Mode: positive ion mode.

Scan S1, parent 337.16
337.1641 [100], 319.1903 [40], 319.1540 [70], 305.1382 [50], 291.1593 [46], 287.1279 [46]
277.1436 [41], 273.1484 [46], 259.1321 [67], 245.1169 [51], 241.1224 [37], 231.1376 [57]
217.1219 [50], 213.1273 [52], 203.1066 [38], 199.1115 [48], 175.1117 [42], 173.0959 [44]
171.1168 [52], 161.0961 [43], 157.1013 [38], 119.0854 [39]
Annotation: Probably not a sample metabolite as such: calcium adduct ion, CaC13H31NO4S+. (p = 0.57). RT = 7.6 min

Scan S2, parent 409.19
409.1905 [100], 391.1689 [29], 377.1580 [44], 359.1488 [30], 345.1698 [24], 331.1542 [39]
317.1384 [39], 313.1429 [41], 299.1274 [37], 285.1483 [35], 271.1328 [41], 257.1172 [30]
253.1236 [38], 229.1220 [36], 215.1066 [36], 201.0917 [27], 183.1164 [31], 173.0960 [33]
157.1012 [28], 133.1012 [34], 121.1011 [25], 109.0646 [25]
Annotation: Probably not a sample metabolite as such: calcium adduct ion, CaC17H36NO5Cl+. (p = 0.66). RT = 7.7 min

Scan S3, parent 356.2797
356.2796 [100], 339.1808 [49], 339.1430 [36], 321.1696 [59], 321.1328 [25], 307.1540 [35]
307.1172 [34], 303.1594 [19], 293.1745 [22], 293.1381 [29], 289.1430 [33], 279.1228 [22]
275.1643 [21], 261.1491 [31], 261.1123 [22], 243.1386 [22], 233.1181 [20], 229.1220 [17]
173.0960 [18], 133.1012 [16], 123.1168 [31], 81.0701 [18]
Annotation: Fragments with one fitting formula: 133.1012 C10H13+, 123.1168 C9H15+, 81.0701 C6H9+. No formula scored well. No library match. RT = 7.7 min

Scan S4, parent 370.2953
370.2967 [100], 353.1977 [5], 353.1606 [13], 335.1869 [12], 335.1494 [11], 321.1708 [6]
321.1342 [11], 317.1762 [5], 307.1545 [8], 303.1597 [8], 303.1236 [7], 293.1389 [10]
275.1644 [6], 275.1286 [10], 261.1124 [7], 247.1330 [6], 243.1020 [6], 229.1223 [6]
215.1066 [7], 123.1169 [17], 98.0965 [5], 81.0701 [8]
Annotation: Fragments with one fitting formula: 123.1169 C9H15+, 98.0965 C6H12N+, 81.0701 C6H9+. No formula scored well. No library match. RT = 7.7 min

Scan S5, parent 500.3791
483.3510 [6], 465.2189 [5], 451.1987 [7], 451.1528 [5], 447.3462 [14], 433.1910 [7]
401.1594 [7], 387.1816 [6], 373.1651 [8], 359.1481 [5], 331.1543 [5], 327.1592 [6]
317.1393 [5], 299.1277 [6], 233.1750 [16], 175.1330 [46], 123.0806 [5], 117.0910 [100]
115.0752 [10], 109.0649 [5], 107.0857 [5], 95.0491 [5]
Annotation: Fragments with one fitting formula: 117.0910 C6H13O2+, 115.0752 C6H11O2+. No formula scored well. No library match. RT = 7.8 min

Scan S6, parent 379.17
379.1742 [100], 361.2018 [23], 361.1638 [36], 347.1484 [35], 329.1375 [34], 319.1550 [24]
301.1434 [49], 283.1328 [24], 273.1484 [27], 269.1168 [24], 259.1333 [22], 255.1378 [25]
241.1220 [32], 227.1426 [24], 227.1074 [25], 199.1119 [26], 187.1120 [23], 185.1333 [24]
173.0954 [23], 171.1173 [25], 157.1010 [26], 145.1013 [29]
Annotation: Probably not a sample metabolite as such: calcium adduct ion, CaC15H33NO5S+. (p = 0.52). RT = 7.8 min

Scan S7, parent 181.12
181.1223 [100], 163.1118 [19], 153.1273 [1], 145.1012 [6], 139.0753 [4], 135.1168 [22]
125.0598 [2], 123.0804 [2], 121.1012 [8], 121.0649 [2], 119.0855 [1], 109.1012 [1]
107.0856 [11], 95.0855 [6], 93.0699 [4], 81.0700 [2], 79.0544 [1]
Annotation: Fragments with one fitting formula: 123.0804 C8H11O+, 121.0649 C8H9O+, 107.0856 C8H11+. No formula scored well. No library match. RT = 7.8 min

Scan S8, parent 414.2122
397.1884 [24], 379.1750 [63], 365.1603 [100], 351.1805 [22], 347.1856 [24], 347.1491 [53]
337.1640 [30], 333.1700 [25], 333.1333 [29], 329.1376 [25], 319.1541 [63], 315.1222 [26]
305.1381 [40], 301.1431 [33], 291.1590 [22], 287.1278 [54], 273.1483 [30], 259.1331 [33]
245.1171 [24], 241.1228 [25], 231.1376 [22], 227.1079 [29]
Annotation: No formula scored well. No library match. RT = 7.9 min

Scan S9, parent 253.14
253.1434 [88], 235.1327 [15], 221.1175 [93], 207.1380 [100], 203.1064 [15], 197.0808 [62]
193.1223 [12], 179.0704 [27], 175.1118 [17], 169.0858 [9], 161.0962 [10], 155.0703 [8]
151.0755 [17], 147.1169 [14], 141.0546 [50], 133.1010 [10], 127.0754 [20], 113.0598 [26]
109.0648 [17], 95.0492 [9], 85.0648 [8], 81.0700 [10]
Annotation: Fragments with one fitting formula: 127.0754 C7H11O2+, 113.0598 C6H9O2+, 85.0648 C5H9O+, 81.0700 C6H9+. No formula scored well. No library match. RT = 7.9 min

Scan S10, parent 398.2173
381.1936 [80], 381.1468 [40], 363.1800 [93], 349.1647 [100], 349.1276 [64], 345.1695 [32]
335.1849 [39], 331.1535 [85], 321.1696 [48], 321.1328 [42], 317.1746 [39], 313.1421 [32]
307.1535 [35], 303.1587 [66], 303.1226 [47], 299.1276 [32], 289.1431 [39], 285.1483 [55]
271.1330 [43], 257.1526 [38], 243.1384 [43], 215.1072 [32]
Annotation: No formula scored well. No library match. RT = 7.9 min

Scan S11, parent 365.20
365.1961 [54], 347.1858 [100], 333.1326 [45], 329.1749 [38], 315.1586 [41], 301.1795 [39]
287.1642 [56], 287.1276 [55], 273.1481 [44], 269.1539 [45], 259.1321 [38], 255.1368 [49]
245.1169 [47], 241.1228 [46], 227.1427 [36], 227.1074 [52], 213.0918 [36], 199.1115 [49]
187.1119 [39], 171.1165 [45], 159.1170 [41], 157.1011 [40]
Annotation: Probably not a sample metabolite as such: calcium adduct ion, CaC16H36NO3Cl+. (p = 0.53). RT = 8.0 min

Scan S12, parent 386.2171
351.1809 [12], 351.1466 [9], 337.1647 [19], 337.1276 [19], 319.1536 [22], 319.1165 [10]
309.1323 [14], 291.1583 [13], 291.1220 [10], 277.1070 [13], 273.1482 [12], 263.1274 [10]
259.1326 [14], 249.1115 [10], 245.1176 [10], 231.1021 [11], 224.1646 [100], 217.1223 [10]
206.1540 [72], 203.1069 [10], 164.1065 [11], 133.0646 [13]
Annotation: No formula scored well. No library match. RT = 8.0 min

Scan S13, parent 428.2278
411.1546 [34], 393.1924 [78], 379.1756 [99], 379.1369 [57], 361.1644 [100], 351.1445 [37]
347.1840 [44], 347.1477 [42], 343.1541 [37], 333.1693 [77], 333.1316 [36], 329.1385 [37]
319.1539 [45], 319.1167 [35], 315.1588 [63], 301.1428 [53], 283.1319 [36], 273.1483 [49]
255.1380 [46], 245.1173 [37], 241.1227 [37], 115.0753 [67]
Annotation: Fragments with one fitting formula: 115.0753 C6H11O2+. No formula scored well. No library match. RT = 8.0 min

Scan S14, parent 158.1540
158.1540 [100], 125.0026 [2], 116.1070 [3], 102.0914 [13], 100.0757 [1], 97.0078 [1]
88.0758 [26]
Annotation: Fragments with one fitting formula: 116.1070 C6H14NO+, 102.0914 C5H12NO+, 88.0758 C4H10NO+. No formula scored well. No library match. RT = 8.0 min

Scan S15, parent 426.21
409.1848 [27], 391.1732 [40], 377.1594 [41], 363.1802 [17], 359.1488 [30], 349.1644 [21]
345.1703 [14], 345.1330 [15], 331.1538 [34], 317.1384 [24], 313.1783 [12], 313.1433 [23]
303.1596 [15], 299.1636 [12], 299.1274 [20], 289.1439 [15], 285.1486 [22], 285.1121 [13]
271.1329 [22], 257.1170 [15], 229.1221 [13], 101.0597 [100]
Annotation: Fragments with one fitting formula: 101.0597 C5H9O2+. No formula scored well. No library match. RT = 8.0 min

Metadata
Source given for the study: environmental samples
Acquired on: Q Exactive
Study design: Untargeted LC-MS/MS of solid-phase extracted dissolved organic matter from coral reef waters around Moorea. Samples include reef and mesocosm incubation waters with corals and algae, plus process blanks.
Extract: solid-phase extraction (PPL)
Setting: coral reef, Moorea
Material: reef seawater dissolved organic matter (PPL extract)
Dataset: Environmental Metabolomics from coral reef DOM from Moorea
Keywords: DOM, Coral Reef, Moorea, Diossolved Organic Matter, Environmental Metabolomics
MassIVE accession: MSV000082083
